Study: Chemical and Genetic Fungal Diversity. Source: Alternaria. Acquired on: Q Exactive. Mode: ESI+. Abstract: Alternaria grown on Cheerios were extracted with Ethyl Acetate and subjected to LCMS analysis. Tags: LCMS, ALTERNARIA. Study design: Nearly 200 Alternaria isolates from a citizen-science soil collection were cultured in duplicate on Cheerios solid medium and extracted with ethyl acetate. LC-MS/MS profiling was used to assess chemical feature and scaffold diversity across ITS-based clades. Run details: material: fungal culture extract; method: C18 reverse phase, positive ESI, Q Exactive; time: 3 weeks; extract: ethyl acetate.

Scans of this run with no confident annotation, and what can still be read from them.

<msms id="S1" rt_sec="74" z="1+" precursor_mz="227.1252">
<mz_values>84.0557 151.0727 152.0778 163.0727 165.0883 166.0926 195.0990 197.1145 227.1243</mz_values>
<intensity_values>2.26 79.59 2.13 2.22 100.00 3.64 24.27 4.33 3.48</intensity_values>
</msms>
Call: Mass differences fit CH4O to 195.0990. Tentative formulas, best first: C10H20NaO4+, score 0.08.

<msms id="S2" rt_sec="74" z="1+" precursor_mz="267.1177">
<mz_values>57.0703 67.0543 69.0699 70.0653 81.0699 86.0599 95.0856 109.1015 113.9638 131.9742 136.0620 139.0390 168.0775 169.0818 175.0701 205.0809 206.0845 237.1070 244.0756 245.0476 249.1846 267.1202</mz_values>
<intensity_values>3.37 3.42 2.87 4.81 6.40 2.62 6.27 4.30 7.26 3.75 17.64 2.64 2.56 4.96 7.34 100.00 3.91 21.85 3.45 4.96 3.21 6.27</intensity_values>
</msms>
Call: Mass differences fit CH2O to 237.1070. C8H16N6NaO3+; most likely C8H16N6O3 as [M+Na]+. No structure assigned. This scan alone may not settle the call.
Ranked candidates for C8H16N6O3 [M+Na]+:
COCN(COC)c1nc(N)nc(NCO)n1 0.34
COCNc1nc(NCO)nc(NCOC)n1 0.07
COCNc1nc(N)nc(N(CO)COC)n1 0.04
none of these 0.55

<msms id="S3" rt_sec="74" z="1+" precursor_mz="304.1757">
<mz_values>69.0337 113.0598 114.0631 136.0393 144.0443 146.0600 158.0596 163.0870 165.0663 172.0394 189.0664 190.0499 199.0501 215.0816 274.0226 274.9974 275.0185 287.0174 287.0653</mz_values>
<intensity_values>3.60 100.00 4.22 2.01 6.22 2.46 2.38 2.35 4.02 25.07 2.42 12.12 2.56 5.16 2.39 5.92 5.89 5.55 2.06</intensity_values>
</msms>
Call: Likely C=C(C)C(=O)OCCOCCOCCOC(=O)C(=C)C (C14H22O6, [M+NH4]+). Likely class: Carboxylic acids and derivatives.
Ranked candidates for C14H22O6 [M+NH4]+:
C=C(C)C(=O)OCCOCCOCCOC(=O)C(=C)C 0.70
none of these 0.30

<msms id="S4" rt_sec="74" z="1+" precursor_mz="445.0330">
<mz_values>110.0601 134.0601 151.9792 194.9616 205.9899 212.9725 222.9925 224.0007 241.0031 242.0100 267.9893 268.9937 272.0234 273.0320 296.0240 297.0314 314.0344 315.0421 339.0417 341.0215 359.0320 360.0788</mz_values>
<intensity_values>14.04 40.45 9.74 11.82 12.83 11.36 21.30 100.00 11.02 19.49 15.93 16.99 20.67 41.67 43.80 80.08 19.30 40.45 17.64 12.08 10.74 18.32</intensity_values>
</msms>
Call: Mass differences fit C3H2O3 to 359.0320. Small ions: 110.0601 C6H8NO+.

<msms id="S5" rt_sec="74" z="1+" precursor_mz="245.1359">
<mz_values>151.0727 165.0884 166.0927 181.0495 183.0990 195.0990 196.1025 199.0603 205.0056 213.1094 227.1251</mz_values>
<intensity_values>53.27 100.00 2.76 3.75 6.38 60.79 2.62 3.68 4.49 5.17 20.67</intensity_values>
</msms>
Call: Mass differences fit H2O to 227.1251. Peaks explained: 227.1251 C8H15N6O2+, 195.0990 C7H11N6O+, 183.0990 C6H11N6O+, 165.0884 C6H9N6+. Ion formula probably C8H17N6O3+.
Ranked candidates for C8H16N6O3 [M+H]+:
COCNc1nc(NCO)nc(NCOC)n1 0.30
COCN(COC)c1nc(N)nc(NCO)n1 0.18
none of these 0.52

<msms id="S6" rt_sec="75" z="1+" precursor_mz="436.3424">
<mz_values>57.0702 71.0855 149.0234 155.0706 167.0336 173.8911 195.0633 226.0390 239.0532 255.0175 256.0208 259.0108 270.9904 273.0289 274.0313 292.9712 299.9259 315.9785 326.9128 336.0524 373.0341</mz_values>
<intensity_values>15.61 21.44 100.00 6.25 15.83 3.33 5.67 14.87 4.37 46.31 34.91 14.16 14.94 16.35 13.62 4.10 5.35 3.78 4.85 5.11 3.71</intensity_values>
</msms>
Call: Assigned ions: 167.0336 C8H7O4+, 149.0234 C8H5O3+, 71.0855 C5H11+, 57.0702 C4H9+. [M+NH4]+ of C26H42O4; a weak lead is Diisononyl phthalate, CC(C)CCCCCCOC(=O)c1ccccc1C(=O)OCCCCCCC(C)C or something close to it. Much of the strong signal is not assigned to this ion.

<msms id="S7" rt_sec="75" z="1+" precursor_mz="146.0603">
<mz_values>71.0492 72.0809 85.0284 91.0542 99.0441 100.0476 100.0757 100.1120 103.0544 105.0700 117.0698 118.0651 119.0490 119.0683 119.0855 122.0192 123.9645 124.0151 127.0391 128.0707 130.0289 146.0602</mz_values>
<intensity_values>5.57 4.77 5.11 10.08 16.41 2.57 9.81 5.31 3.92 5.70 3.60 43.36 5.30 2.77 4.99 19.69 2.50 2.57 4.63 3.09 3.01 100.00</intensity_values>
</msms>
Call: Mass differences fit HCN to 119.0490, CO to 118.0651. Peaks explained: 118.0651 C8H8N+, 91.0542 C7H7+. Ion formula C9H8NO+; adduct and structure open.

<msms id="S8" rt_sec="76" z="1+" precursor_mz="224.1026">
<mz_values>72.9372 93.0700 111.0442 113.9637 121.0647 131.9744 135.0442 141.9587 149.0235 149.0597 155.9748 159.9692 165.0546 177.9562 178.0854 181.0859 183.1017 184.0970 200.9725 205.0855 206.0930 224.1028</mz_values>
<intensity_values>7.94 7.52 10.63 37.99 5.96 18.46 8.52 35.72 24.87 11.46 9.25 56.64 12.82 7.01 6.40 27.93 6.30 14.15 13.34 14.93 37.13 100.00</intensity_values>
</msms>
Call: Mass differences fit H2O to 206.0930. Small ions: 121.0647 C8H9O+, 111.0442 C6H7O2+, 93.0700 C7H9+.

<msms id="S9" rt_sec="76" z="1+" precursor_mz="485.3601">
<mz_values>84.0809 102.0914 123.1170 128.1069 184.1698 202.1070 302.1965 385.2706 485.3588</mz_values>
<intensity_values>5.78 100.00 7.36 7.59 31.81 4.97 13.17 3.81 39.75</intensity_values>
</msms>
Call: Assigned ions: 184.1698 C11H22NO+, 102.0914 C5H12NO+. Likely CC1(C)CC(OC(=O)CCC(=O)OC2CC(C)(C)N(CCO)C(C)(C)C2)CC(C)(C)N1CCO (C26H48N2O6, [M+H]+). Likely class: Piperidines.
Ranked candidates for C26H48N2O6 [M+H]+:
CC1(C)CC(OC(=O)CCC(=O)OC2CC(C)(C)N(CCO)C(C)(C)C2)CC(C)(C)N1CCO 0.72
CCON1C(C)(C)CC(OC(=O)CCC(=O)OC2CC(C)(C)N(OCC)C(C)(C)C2)CC1(C)C 0.04
none of these 0.24

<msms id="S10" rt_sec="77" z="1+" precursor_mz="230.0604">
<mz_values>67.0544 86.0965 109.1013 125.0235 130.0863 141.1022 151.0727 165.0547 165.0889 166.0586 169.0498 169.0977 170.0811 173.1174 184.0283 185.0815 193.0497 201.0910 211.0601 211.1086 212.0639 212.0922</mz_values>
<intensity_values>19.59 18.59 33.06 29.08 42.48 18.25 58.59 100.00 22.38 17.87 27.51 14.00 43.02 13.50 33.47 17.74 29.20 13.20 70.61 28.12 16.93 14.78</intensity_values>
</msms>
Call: Small ions: 170.0811 C8H12NO3+, 169.0498 C8H9O4+, 130.0863 C6H12NO2+, 125.0235 C6H5O3+, 67.0544 C5H7+.

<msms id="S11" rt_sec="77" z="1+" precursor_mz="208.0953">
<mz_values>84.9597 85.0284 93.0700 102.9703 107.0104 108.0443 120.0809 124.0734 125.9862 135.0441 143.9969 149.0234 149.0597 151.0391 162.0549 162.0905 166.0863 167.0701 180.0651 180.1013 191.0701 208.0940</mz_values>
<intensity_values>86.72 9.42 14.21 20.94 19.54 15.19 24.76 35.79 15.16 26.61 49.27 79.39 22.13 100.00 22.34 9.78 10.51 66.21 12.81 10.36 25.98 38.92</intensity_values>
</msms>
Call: Mass differences fit CO to 180.1013, C2H4 to 180.0651. Ion formula probably C9H15NNaO3+. Another ion of the same compound would help confirm this.

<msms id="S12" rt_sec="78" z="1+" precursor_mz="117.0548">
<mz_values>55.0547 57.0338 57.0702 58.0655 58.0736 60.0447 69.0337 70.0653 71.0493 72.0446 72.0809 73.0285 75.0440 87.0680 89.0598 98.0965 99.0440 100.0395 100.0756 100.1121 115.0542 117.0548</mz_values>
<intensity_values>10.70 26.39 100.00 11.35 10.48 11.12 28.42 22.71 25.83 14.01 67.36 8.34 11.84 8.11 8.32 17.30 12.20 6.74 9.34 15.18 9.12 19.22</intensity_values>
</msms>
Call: Mass differences fit H2O to 99.0440, C2H2O to 75.0440, CH2O2 to 71.0493, C2H4O2 to 57.0338. Small ions: 99.0440 C5H7O2+, 75.0440 C3H7O2+, 72.0446 C3H6NO+, 71.0493 C4H7O+, 69.0337 C4H5O+, 60.0447 C2H6NO+, 57.0702 C4H9+, 57.0338 C3H5O+.

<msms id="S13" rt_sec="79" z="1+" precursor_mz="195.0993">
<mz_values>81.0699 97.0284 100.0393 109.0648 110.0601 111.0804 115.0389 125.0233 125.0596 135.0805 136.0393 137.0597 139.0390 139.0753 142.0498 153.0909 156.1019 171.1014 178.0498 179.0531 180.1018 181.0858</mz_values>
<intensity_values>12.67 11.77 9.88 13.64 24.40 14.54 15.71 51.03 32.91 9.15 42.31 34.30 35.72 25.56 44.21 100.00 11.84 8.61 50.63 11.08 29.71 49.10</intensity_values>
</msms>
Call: Ion formula probably C9H16NaO3+. This scan alone may not settle the call. Much of the strong signal is not assigned to this ion.

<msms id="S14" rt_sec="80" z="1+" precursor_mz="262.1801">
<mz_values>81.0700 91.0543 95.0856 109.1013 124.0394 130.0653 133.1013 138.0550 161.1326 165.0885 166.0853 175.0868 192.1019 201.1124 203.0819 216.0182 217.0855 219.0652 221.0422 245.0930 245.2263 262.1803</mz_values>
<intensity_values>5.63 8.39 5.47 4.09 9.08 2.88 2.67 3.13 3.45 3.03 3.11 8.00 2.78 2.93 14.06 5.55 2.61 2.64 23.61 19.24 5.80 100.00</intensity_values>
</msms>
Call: Ion formula C16H24NO2+; adduct and structure open. This scan alone may not settle the call.

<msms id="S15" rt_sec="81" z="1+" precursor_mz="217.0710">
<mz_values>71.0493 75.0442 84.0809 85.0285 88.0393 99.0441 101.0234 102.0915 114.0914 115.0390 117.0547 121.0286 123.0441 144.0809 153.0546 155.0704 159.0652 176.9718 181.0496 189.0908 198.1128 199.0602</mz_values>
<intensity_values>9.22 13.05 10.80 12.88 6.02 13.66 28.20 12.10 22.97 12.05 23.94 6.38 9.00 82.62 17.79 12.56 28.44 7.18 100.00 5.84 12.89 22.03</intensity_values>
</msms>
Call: Mass differences fit H2O to 199.0602, 2 H2O to 181.0496, CH2O2 + H2O to 153.0546, C5H8O4 to 85.0285. Small ions: 159.0652 C7H11O4+, 155.0704 C8H11O3+, 153.0546 C8H9O3+, 117.0547 C5H9O3+, 101.0234 C4H5O3+, 99.0441 C5H7O2+, 85.0285 C4H5O2+, 75.0442 C3H7O2+.
